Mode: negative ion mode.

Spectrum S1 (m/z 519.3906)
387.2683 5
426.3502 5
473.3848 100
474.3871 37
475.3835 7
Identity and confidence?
The ion is C28H55O8-. This scan alone may not settle the call. Confidence 0.95. Elutes at 607 s.
Peaks: 473.3848 C27H53O6- loss of CH2O2

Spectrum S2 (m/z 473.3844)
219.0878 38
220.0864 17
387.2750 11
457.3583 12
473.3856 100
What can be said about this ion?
Best ion formula, uncertain: C27H53O6-. Another ion of the same compound would help confirm this. Confidence 0.66. Elutes at 607 s.
Peaks: 473.3856 precursor; 387.2750 C21H39O6- loss of C6H14; 219.0878 C9H15O6-

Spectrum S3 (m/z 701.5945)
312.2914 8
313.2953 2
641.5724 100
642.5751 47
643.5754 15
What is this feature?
Best ion formula, uncertain: C41H81O8-. Another ion of the same compound would help confirm this. Confidence 0.69. Elutes at 608 s.
Peaks: 641.5724 C39H77O6- loss of C2H4O2

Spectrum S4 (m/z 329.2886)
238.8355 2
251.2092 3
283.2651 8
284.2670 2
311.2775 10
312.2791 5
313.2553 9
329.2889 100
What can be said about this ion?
Best ion formula, uncertain: C20H41OS-. This scan alone may not settle the call. Elutes at 608 s.

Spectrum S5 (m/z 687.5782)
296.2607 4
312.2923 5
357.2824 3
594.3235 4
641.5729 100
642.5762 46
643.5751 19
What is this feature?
Likely inorganic or metal-containing ion. Confidence 0.80. Elutes at 609 s.

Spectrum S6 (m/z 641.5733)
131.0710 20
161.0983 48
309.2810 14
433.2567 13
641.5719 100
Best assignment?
Best ion formula, uncertain: C39H77O6-. This scan alone may not settle the call. Elutes at 610 s.

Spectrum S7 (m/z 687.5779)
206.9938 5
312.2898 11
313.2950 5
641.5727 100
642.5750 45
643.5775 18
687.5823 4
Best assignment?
Likely inorganic or metal-containing ion. Confidence 0.80. Elutes at 610 s.

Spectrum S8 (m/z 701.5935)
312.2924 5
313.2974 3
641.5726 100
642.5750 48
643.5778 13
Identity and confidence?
Best ion formula, uncertain: C41H81O8-. Another ion of the same compound would help confirm this. Confidence 0.71. Elutes at 610 s.
Peaks: 641.5726 C39H77O6- loss of C2H4O2

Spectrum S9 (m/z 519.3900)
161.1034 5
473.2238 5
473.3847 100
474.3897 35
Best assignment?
The ion is C28H55O8-. This scan alone may not settle the call. Confidence 0.92. Elutes at 610 s.
Peaks: 473.3847 C27H53O6- loss of CH2O2

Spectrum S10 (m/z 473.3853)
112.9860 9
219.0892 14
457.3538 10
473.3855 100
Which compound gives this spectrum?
Best ion formula, uncertain: C27H53O6-. Another ion of the same compound would help confirm this. Elutes at 611 s.

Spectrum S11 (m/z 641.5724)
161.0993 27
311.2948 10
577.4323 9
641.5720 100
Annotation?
Best ion formula, uncertain: C39H77O6-. Elutes at 612 s.

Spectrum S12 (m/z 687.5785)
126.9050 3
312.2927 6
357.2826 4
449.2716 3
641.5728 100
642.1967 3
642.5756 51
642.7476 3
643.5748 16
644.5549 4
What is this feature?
Likely inorganic or metal-containing ion. Confidence 0.80. Elutes at 612 s.

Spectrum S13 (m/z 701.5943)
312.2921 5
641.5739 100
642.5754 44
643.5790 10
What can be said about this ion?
Best ion formula, uncertain: C41H81O8-. Another ion of the same compound would help confirm this. Confidence 0.76. Elutes at 612 s.
Peaks: 641.5739 C39H77O6- loss of C2H4O2

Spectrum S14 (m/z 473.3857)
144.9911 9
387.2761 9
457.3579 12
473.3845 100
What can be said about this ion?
Best ion formula, uncertain: C27H53O6-. Another ion of the same compound would help confirm this. Elutes at 612 s.

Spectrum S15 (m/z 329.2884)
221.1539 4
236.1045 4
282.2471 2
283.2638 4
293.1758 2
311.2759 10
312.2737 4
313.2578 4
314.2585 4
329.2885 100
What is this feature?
Best ion formula, uncertain: C20H41OS-. This scan alone may not settle the call. Elutes at 612 s.

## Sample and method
Species: Asparagopsis taxiformis
Instrument: Bruker timsTOF
Time: Winter
Sampling year: 2021
Material: gametophyte thalli
This injection: chromatography: Reversed phase; Phenomenex Kinetex C18 (50 x 2.1mm,1.7um); fractiontype: I'
Dataset: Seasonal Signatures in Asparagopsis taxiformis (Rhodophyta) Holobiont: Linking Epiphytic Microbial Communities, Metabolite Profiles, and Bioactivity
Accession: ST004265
